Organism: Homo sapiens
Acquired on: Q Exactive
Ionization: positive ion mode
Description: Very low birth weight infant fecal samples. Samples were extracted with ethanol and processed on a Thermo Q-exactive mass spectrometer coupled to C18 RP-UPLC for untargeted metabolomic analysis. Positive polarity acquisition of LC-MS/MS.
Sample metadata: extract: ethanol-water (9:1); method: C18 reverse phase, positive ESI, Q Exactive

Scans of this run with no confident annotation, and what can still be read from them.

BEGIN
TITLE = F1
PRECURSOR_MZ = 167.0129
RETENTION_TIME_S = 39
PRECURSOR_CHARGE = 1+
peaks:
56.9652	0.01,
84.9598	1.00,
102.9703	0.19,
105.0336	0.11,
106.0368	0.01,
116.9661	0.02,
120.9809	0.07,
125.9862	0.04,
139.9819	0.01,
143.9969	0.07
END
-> Likely inorganic or metal-containing ion. (p = 0.80)

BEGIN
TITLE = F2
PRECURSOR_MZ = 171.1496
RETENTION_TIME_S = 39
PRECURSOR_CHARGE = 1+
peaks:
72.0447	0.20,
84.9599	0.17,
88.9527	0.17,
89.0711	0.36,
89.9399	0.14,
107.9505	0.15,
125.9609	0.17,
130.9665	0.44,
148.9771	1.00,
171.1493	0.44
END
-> Best ion formula, uncertain: C9H19N2O+. Some main peaks are unassigned, so the spectrum may be mixed.

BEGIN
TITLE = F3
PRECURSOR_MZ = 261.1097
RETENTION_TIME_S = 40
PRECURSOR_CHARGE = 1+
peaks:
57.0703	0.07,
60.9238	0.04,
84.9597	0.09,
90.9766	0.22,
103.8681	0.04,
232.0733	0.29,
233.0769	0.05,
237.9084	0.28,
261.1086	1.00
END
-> Likely inorganic or metal-containing ion. This scan alone may not settle the call. (p = 0.77)

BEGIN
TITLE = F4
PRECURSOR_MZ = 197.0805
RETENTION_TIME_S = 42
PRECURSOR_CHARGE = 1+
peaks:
73.0287	0.37 "C3H5O2+",
93.0700	0.18 "C7H9+",
105.0337	0.19 "C7H5O+",
137.0595	0.28 "C8H9O2+",
149.9615	0.20,
151.0392	0.42 "C8H7O3+",
151.0756	0.21 "C9H11O2+",
174.9854	1.00,
179.0710	0.25 "C10H11O3+",
197.0799	0.20 "C10H13O4+ precursor"
END
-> Likely formula C10H12O4 ([M+H]+, ion C10H13O4+). (p = 0.89)

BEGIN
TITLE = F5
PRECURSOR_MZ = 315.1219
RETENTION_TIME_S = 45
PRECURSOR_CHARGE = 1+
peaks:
105.0336	0.17 "C7H5O+ benzoyl",
106.0370	0.01,
149.0599	1.00 "C9H9O2+ (*CCOC(=O)c1ccccc1)",
150.0632	0.10
END
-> [M+H]+ of C18H18O5, probably Diethylene glycol dibenzoate, O=C(OCCOCCOC(=O)c1ccccc1)c1ccccc1. (p = 0.84).
Ranked candidates for C18H18O5 [M+H]+: Diethylene glycol dibenzoate, O=C(OCCOCCOC(=O)c1ccccc1)c1ccccc1, p=84% | not listed, p=16%

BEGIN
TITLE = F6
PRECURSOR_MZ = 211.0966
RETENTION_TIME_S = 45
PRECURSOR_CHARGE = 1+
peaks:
56.9653	0.03,
95.0492	0.02,
95.0857	0.03,
99.0441	0.02,
105.0336	0.62 "C7H5O+",
106.0369	0.05,
109.1012	0.03,
149.0599	1.00 "C9H9O2+",
150.0633	0.10,
211.0952	0.02 "C11H15O4+ precursor"
END
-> [M+H]+ of C11H14O4; best candidate, uncertain: 2-(2-Hydroxyethoxy)ethyl benzoate, O=C(OCCOCCO)c1ccccc1. Likely class: Benzene and substituted derivatives. (p = 0.62).
Ranked candidates for C11H14O4 [M+H]+: 2-(2-Hydroxyethoxy)ethyl benzoate, O=C(OCCOCCO)c1ccccc1, p=62% | not listed, p=38%

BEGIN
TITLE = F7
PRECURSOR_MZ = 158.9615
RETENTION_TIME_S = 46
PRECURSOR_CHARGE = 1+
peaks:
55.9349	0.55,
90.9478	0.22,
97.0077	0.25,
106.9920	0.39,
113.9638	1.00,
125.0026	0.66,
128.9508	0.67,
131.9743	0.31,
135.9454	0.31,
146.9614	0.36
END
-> Likely inorganic or metal-containing ion. (p = 0.80)

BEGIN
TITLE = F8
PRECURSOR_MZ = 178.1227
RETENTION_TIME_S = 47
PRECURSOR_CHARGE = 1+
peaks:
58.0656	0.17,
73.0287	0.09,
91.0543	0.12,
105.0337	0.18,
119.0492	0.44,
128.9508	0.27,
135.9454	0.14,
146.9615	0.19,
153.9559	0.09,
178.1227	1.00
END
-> [M]+ of C11H16NO, probably trimethyl(phenacyl)azanium, C[N+](C)(C)CC(=O)c1ccccc1.

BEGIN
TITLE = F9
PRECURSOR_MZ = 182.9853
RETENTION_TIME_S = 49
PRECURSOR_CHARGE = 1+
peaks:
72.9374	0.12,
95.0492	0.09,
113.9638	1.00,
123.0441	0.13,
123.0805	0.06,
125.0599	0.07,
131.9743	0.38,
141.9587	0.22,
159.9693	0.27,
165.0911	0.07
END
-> Likely inorganic or metal-containing ion. (p = 0.80)

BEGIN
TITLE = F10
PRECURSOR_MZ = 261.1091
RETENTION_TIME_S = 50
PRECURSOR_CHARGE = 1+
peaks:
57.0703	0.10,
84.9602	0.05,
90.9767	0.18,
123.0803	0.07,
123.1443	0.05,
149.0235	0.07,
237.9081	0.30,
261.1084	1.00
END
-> Ion formula C13H18NaO4+; adduct and structure open. Another ion of the same compound would help confirm this.

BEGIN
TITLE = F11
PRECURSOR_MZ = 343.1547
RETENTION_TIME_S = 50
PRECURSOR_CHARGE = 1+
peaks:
67.8947	0.01,
69.8832	0.01,
89.0595	0.02,
105.0336	0.71 "C7H5O+",
106.0368	0.03,
163.0754	1.00 "C10H11O2+",
164.0788	0.12,
221.0623	0.01,
326.1606	0.01
END
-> [M+H]+ of C20H22O5; best candidate, uncertain: Di(propylene glycol) dibenzoate, CC(COCC(C)OC(=O)c1ccccc1)OC(=O)c1ccccc1. Likely class: Benzene and substituted derivatives. (p = 0.61).
Ranked candidates for C20H22O5 [M+H]+: Di(propylene glycol) dibenzoate, CC(COCC(C)OC(=O)c1ccccc1)OC(=O)c1ccccc1, p=61% | 2-(2-benzoyloxypropoxy)propyl benzoate, CC(COC(=O)c1ccccc1)OCC(C)OC(=O)c1ccccc1, p=11% | 3-(3-benzoyloxypropoxy)propyl benzoate, O=C(OCCCOCCCOC(=O)c1ccccc1)c1ccccc1, p=10% | 2-(1-benzoyloxypropan-2-yloxy)propyl benzoate, CC(COC(=O)c1ccccc1)OC(C)COC(=O)c1ccccc1, p=9% | not listed, p=9%

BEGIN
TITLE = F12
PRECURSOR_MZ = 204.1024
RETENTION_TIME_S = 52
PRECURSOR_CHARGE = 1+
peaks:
60.0449	0.03 "C2H6NO+",
128.9509	0.03,
139.9821	0.02,
141.0913	0.02,
146.9613	0.02,
163.9404	0.05,
176.1071	0.22 "C11H14NO+",
177.1114	0.03,
181.9509	0.03,
204.1022	1.00 "C12H14NO2+ precursor"
END
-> Best ion formula, uncertain: C12H14NO2+. (p = 0.67)

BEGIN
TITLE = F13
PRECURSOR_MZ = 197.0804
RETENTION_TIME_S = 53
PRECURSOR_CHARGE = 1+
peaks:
73.0287	0.29 "C3H5O2+",
81.0701	0.21 "C6H9+",
105.0336	0.24 "C7H5O+",
131.9509	0.16,
137.0597	0.25 "C8H9O2+",
149.9615	0.17,
151.0391	0.47 "C8H7O3+",
174.9852	1.00,
179.0698	0.18 "C10H11O3+",
197.0806	0.18 "C10H13O4+ precursor"
END
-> Best ion formula, uncertain: C10H13O4+. (p = 0.55)

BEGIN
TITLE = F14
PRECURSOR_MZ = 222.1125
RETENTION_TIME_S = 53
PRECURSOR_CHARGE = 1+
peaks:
58.0656	0.34 "C3H8N+",
73.0287	0.21 "C3H5O2+",
90.9767	1.00,
91.0544	0.13 "C7H7+",
119.0496	0.31 "C8H7O+",
149.0232	0.12 "C8H5O3+",
176.9805	0.14,
178.1228	0.30 "C11H16NO+",
199.9964	0.20,
222.1124	0.95 "C12H16NO3+ precursor"
END
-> Best ion formula, uncertain: C12H16NO3+. (p = 0.61)

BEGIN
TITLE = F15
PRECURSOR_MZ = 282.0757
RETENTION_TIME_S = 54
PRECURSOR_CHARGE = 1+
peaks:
89.0599	0.05,
99.0441	0.01,
121.1014	0.01,
133.0856	0.02,
210.0551	0.08 "C13H8NO2+",
210.0915	0.05 "C14H12NO+",
232.9285	0.01,
238.0863	0.42 "C15H12NO2+",
239.0890	0.05,
282.0757	1.00 "C16H12NO4+ precursor"
END
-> Best ion formula, uncertain: C16H12NO4+. (p = 0.63)

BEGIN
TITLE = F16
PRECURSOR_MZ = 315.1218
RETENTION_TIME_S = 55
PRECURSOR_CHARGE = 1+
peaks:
105.0336	0.15 "C7H5O+ benzoyl",
106.0369	0.01,
149.0598	1.00 "C9H9O2+ (*CCOC(=O)c1ccccc1)",
150.0631	0.10
END
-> [M+H]+ of C18H18O5, probably Diethylene glycol dibenzoate, O=C(OCCOCCOC(=O)c1ccccc1)c1ccccc1. (p = 0.84).
Ranked candidates for C18H18O5 [M+H]+: Diethylene glycol dibenzoate, O=C(OCCOCCOC(=O)c1ccccc1)c1ccccc1, p=84% | not listed, p=16%

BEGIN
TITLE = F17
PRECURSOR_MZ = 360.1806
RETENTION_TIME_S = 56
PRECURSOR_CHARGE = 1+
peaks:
52.9194	0.02,
95.0856	0.03,
105.0336	0.31 "C7H5O+",
115.9816	0.03,
130.0771	0.03,
149.0598	0.22 "C9H9O2+",
163.0753	1.00 "C10H11O2+",
164.0794	0.07,
221.9481	0.03
END
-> [M+NH4]+ of C20H22O5; best candidate, uncertain: Di(propylene glycol) dibenzoate, CC(COCC(C)OC(=O)c1ccccc1)OC(=O)c1ccccc1. (p = 0.61).
Ranked candidates for C20H22O5 [M+NH4]+: Di(propylene glycol) dibenzoate, CC(COCC(C)OC(=O)c1ccccc1)OC(=O)c1ccccc1, p=61% | 2-(2-benzoyloxypropoxy)propyl benzoate, CC(COC(=O)c1ccccc1)OCC(C)OC(=O)c1ccccc1, p=14% | 2-(1-benzoyloxypropan-2-yloxy)propyl benzoate, CC(COC(=O)c1ccccc1)OC(C)COC(=O)c1ccccc1, p=6% | 3-(3-benzoyloxypropoxy)propyl benzoate, O=C(OCCCOCCCOC(=O)c1ccccc1)c1ccccc1, p=4% | not listed, p=15%

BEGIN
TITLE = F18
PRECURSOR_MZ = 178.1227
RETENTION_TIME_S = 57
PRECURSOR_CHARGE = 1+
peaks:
58.0656	0.18 "C3H8N+ dimethyliminium",
73.0287	0.08,
91.0543	0.12 "C7H7+",
105.0336	0.16 "C7H5O+ benzoyl",
119.0492	0.46 "C8H7O+ (*CC(=O)c1ccccc1)",
128.9508	0.23,
135.9454	0.09,
146.9614	0.15,
150.0914	0.08 "C9H12NO+",
178.1227	1.00 "C11H16NO+ precursor"
END
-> [M]+ of C11H16NO, probably trimethyl(phenacyl)azanium, C[N+](C)(C)CC(=O)c1ccccc1. (p = 0.75).
Ranked candidates for C11H16NO [M]+: trimethyl(phenacyl)azanium, C[N+](C)(C)CC(=O)c1ccccc1, p=75% | not listed, p=25%

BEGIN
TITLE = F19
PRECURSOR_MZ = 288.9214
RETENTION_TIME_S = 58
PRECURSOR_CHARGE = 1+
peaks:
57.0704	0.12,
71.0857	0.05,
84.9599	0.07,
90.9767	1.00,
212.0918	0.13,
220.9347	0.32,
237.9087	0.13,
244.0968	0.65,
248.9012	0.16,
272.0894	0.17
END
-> Likely inorganic or metal-containing ion. This scan alone may not settle the call. (p = 0.78)

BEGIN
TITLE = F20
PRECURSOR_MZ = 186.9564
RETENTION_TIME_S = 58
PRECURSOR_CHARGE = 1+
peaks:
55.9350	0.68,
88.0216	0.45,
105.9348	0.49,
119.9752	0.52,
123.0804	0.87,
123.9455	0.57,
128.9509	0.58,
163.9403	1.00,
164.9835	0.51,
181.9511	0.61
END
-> Likely inorganic or metal-containing ion. (p = 0.80)

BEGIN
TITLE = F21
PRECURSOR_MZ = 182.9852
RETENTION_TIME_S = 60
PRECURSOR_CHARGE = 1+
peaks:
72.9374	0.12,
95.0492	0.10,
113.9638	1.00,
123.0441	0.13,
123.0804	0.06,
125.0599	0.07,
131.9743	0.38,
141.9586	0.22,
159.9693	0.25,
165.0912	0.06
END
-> Reads as iron adduct ion (FeC5H7N2O2+). This scan alone may not settle the call. (p = 0.92)

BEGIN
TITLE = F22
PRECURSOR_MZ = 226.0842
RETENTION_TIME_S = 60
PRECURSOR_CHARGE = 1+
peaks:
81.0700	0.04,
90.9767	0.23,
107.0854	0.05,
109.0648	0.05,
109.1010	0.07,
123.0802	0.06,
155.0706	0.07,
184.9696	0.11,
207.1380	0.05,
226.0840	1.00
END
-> Best ion formula, uncertain: C12H13NNaO2+. Another ion of the same compound would help confirm this.

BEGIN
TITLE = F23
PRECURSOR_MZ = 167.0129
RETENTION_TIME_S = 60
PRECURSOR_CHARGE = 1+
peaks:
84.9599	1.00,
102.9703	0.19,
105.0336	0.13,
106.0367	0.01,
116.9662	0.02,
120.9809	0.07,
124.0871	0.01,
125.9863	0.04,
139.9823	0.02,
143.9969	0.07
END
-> Likely inorganic or metal-containing ion. (p = 0.80)

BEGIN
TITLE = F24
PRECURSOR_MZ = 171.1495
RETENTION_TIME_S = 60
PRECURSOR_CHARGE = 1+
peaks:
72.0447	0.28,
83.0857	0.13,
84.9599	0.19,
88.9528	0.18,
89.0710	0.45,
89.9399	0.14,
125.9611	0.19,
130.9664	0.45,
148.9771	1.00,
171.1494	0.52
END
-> Best ion formula, uncertain: C9H19N2O+. Some main peaks are unassigned, so the spectrum may be mixed.

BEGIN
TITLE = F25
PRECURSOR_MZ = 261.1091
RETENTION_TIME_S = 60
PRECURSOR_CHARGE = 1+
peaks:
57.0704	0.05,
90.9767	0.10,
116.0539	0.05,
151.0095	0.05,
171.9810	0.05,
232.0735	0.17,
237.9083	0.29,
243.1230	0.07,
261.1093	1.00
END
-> Likely inorganic or metal-containing ion. This scan alone may not settle the call. (p = 0.77)

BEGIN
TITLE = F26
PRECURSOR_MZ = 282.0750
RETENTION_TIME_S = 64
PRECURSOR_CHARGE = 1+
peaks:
84.9595	0.03,
89.0599	0.12,
109.0649	0.02,
133.0858	0.08,
210.0547	0.08 "C13H8NO2+",
210.0913	0.06 "C14H12NO+",
238.0865	0.49 "C15H12NO2+",
239.0893	0.08,
265.1428	0.02,
282.0750	1.00 "C16H12NO4+ precursor"
END
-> Best ion formula, uncertain: C16H12NO4+. (p = 0.63)

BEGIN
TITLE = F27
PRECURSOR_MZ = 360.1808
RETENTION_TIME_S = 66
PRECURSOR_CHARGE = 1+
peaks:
62.0278	0.03,
84.9452	0.03,
105.0335	0.39 "C7H5O+",
117.0002	0.03,
138.1688	0.03,
149.0599	0.25 "C9H9O2+",
163.0756	1.00 "C10H11O2+",
164.0794	0.14
END
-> [M+NH4]+ of C20H22O5; best candidate, uncertain: Di(propylene glycol) dibenzoate, CC(COCC(C)OC(=O)c1ccccc1)OC(=O)c1ccccc1. Likely class: Benzene and substituted derivatives. (p = 0.62).
Ranked candidates for C20H22O5 [M+NH4]+: Di(propylene glycol) dibenzoate, CC(COCC(C)OC(=O)c1ccccc1)OC(=O)c1ccccc1, p=62% | 2-(2-benzoyloxypropoxy)propyl benzoate, CC(COC(=O)c1ccccc1)OCC(C)OC(=O)c1ccccc1, p=14% | 2-(1-benzoyloxypropan-2-yloxy)propyl benzoate, CC(COC(=O)c1ccccc1)OC(C)COC(=O)c1ccccc1, p=6% | 3-(3-benzoyloxypropoxy)propyl benzoate, O=C(OCCCOCCCOC(=O)c1ccccc1)c1ccccc1, p=4% | not listed, p=14%

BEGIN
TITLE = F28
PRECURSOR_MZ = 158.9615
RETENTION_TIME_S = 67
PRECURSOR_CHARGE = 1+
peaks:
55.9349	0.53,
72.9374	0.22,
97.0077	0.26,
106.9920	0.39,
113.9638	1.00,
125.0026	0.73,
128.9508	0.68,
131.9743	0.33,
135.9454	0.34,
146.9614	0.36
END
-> Likely inorganic or metal-containing ion. (p = 0.80)

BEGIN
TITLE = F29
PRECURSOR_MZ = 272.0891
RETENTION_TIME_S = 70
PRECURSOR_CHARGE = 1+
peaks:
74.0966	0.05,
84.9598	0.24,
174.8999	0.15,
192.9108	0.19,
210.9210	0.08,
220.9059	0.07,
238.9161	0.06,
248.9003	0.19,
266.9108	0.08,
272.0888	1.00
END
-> Likely inorganic or metal-containing ion. (p = 0.80)

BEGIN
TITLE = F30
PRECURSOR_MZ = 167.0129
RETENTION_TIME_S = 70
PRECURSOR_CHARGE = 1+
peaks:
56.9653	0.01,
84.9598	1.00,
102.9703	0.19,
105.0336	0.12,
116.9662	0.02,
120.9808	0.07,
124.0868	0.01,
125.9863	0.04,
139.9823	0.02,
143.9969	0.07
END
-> Likely inorganic or metal-containing ion. (p = 0.80)

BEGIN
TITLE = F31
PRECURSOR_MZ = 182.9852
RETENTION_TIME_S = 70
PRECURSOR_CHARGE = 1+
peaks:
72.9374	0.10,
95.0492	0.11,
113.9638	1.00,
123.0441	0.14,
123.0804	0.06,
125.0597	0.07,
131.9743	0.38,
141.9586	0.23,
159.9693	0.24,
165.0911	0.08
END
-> Reads as iron adduct ion (FeC5H7N2O2+). This scan alone may not settle the call. (p = 0.92)

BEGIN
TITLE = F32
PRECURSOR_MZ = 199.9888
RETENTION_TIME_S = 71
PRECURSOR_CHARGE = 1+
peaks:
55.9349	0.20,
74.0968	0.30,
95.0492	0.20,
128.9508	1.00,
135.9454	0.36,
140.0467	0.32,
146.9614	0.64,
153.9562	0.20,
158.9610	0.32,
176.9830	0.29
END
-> Likely inorganic or metal-containing ion. (p = 0.80)

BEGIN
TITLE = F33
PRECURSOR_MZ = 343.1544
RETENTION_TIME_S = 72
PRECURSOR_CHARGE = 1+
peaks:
57.9608	0.01,
89.0600	0.02,
105.0336	0.66 "C7H5O+",
106.0370	0.05,
112.0782	0.02,
163.0755	1.00 "C10H11O2+",
164.0786	0.13,
301.1635	0.01,
302.7209	0.01
END
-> [M+H]+ of C20H22O5; best candidate, uncertain: Di(propylene glycol) dibenzoate, CC(COCC(C)OC(=O)c1ccccc1)OC(=O)c1ccccc1. (p = 0.61).
Ranked candidates for C20H22O5 [M+H]+: Di(propylene glycol) dibenzoate, CC(COCC(C)OC(=O)c1ccccc1)OC(=O)c1ccccc1, p=61% | 2-(2-benzoyloxypropoxy)propyl benzoate, CC(COC(=O)c1ccccc1)OCC(C)OC(=O)c1ccccc1, p=11% | 3-(3-benzoyloxypropoxy)propyl benzoate, O=C(OCCCOCCCOC(=O)c1ccccc1)c1ccccc1, p=10% | 2-(1-benzoyloxypropan-2-yloxy)propyl benzoate, CC(COC(=O)c1ccccc1)OC(C)COC(=O)c1ccccc1, p=9% | not listed, p=9%

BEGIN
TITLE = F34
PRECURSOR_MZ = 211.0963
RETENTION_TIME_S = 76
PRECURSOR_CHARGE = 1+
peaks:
84.9600	0.02,
95.0492	0.02,
95.0856	0.02,
99.0441	0.02,
105.0336	0.51 "C7H5O+",
106.0368	0.05,
149.0598	1.00 "C9H9O2+",
150.0632	0.12,
168.0768	0.02,
211.0949	0.02 "C11H15O4+ precursor"
END
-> [M+H]+ of C11H14O4; best candidate, uncertain: 2-(2-Hydroxyethoxy)ethyl benzoate, O=C(OCCOCCO)c1ccccc1. Likely class: Benzene and substituted derivatives. (p = 0.62).
Ranked candidates for C11H14O4 [M+H]+: 2-(2-Hydroxyethoxy)ethyl benzoate, O=C(OCCOCCO)c1ccccc1, p=62% | not listed, p=38%
